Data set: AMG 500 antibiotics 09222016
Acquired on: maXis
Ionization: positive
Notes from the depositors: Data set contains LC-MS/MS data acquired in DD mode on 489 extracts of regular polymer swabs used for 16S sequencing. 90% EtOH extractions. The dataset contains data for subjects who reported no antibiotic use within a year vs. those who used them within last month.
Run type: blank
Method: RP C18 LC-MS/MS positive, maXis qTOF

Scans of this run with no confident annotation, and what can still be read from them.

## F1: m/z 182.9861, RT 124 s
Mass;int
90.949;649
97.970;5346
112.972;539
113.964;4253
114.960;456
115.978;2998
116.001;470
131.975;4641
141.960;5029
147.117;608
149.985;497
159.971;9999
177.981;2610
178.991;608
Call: Reads as inorganic or metal-containing ion.

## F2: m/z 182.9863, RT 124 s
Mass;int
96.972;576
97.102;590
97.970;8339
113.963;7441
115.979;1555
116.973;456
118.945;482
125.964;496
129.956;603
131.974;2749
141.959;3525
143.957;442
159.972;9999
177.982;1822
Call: Reads as inorganic or metal-containing ion.

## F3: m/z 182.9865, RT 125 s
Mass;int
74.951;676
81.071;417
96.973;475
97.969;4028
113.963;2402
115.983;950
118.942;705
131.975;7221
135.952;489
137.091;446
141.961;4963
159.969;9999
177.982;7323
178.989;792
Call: Reads as inorganic or metal-containing ion.

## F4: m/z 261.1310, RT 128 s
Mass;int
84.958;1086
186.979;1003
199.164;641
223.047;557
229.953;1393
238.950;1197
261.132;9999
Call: Ion formula C10H22NaO6+; adduct and structure open. Another ion of the same compound would help confirm this.

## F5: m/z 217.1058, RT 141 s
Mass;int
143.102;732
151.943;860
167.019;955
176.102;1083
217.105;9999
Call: Best ion formula, uncertain: C9H14N4NaO+. This scan alone may not settle the call.

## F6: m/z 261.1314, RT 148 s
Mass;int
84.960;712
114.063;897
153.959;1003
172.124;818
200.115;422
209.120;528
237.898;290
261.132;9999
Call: Best ion formula, uncertain: C10H22NaO6+. Another ion of the same compound would help confirm this.

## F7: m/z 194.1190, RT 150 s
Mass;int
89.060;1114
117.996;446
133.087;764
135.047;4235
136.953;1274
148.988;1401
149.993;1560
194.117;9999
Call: Best ion formula, uncertain: C11H16NO2+. This scan alone may not settle the call.

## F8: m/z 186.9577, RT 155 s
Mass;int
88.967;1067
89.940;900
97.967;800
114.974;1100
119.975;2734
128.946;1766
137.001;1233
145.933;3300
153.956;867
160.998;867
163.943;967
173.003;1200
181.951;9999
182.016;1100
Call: Reads as inorganic or metal-containing ion. This scan alone may not settle the call.

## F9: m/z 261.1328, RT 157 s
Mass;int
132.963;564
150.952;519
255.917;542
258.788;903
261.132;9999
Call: Best ion formula, uncertain: C12H21O6+. Another ion of the same compound would help confirm this.

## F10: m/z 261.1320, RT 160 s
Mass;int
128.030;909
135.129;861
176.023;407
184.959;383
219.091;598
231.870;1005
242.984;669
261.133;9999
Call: Best ion formula, uncertain: C12H21O6+. Another ion of the same compound would help confirm this.

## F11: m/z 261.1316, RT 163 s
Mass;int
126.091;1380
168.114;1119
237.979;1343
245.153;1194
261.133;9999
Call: Best ion formula, uncertain: C12H21O6+. Another ion of the same compound would help confirm this.

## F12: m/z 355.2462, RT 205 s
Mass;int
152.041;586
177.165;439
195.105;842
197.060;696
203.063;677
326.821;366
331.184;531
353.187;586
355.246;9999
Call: Best ion formula, uncertain: C18H36NaO5+. Another ion of the same compound would help confirm this.

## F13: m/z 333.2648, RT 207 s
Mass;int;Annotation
81.071;3545;C6H9+
95.086;4421;C7H11+
109.100;3088;
127.112;3545;C8H15O+
139.113;2561;
151.106;1614;
165.127;3193;C11H17O+ loss of C7H20O4
169.124;2280;
227.204;3755;
252.239;2210;
261.244;2070;
279.230;9999;C18H31O2+ loss of 3 H2O
280.238;2386;
331.214;2070;
Call: C18H37O5+; most likely C18H36O5 as [M+H]+. No structure assigned. Class: Fatty Acyls.

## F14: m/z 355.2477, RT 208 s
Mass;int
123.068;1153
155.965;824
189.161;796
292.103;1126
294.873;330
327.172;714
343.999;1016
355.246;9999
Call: Best ion formula, uncertain: C18H36NaO5+. Another ion of the same compound would help confirm this.

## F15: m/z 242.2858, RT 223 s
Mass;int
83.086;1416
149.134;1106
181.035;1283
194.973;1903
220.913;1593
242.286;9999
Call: Best ion formula, uncertain: C16H36N+. This scan alone may not settle the call.

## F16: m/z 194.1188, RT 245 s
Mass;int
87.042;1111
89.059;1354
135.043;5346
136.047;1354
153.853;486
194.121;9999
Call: Formula candidates: C11H16NO2+ (score 0.25, explains 54%). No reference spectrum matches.

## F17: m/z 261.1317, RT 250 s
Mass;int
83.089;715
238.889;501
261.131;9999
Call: Best ion formula, uncertain: C10H22NaO6+. This scan alone may not settle the call.

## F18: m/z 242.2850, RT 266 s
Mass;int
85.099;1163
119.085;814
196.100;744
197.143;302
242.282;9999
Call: Best ion formula, uncertain: C16H36N+. This scan alone may not settle the call.

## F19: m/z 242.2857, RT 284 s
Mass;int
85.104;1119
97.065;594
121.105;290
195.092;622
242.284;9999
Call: Best ion formula, uncertain: C16H36N+. This scan alone may not settle the call.

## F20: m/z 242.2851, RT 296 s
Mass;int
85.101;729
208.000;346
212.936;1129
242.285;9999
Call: Best ion formula, uncertain: C16H36N+.

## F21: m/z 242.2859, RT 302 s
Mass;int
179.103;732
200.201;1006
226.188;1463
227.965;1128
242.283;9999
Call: Best ion formula, uncertain: C16H36N+. This scan alone may not settle the call.

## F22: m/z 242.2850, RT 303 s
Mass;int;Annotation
85.101;3108;C6H13+ loss of C10H23N
149.056;412;
242.284;9999;C16H36N+ (precursor)
Call: Best ion formula, uncertain: C16H36N+. This scan alone may not settle the call.

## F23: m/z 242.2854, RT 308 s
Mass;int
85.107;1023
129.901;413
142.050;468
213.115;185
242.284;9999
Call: Ion formula C16H36N+; adduct and structure open. This scan alone may not settle the call.

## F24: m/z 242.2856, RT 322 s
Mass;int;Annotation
85.101;1160;C6H13+ loss of C10H23N
184.895;333;
242.284;9999;C16H36N+ (precursor)
Call: Best ion formula, uncertain: C16H36N+. This scan alone may not settle the call.

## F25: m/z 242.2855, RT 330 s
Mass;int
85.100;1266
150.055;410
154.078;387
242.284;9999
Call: Ion formula C16H36N+; adduct and structure open. This scan alone may not settle the call.

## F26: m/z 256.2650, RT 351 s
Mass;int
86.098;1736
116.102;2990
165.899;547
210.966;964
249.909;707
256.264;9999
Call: Ion formula C16H34NO+; adduct and structure open. This scan alone may not settle the call.

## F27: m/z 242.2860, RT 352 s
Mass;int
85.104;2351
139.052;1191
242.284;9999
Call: Ion formula C16H36N+; adduct and structure open. This scan alone may not settle the call.

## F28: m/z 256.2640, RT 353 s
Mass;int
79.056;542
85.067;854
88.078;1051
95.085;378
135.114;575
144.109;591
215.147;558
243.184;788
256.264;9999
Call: Ion formula C16H34NO+; adduct and structure open. This scan alone may not settle the call.

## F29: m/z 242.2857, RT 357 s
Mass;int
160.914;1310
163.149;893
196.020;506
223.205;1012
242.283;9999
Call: Best ion formula, uncertain: C16H36N+. This scan alone may not settle the call.
